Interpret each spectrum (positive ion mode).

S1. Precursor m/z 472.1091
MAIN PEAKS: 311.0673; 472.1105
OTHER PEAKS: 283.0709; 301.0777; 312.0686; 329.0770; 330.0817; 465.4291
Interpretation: [M+Na]+ of C21H18F3N3O5, probably Bictegravir, O=C(NCc1c(F)cc(F)cc1F)c1cn2c(c(O)c1=O)C(=O)N1C3CCC(C3)OC1C2. Confidence 0.71. Eluted at 5.3 min.
Ranked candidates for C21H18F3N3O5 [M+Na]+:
  0.71 Bictegravir, O=C(NCc1c(F)cc(F)cc1F)c1cn2c(c(O)c1=O)C(=O)N1C3CCC(C3)OC1C2
  0.07 CC1C=CC(O)C2CN1C(=O)c1c(O)c(=O)c(C(=O)NCc3c(F)cc(F)cc3F)cn12
  0.04 O=C(NCc1c(F)cc(F)cc1F)c1cn2c(c(O)c1=O)C(=O)N1CCC3CC3OC1C2
  0.18 other

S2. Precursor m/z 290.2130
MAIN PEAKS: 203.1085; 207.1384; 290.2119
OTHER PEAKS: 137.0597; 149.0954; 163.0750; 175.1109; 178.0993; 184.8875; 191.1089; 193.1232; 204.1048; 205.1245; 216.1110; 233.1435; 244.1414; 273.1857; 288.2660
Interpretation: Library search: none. Candidate ion formulas, none certain: C18H28NO2+ 0.69. The first would be C18H27NO2 as [M+H]+. Assuming C18H28NO2+: assigned ions: 273.1857 C18H25O2+, 207.1384 C13H19O2+, 205.1245 C13H17O2+, 203.1085 C13H15O2+, 193.1232 C12H17O2+, 137.0597 C8H9O2+. Eluted at 13.1 min.

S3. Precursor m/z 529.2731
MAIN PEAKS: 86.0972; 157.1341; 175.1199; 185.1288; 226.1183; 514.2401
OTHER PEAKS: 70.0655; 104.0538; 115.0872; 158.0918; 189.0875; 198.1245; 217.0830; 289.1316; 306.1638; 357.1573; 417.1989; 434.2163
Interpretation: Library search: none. No formula scored well. Small ions: 115.0872 C5H11N2O+, 86.0972 C5H12N+, 70.0655 C4H8N+. Possible markers: 86.0972 (leucine or isoleucine immonium). Eluted at 3.6 min.

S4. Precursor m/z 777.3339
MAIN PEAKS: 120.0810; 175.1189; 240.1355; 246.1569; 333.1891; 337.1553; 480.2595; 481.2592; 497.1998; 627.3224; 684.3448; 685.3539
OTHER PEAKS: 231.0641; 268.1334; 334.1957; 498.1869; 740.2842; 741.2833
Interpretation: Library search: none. No formula scored well. Small ions: 120.0810 C8H10N+. Possible markers: 120.0810 (phenylalanine immonium). Eluted at 4.0 min.

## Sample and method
Organism: Homo sapiens
MS platform: maXis
Study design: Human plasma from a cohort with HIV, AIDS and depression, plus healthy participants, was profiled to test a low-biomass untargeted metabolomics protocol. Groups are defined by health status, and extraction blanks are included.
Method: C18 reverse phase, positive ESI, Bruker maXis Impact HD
Clinical group: HIV infection
Material: blood plasma
Extract: ethanol-water (9:1)
Dataset: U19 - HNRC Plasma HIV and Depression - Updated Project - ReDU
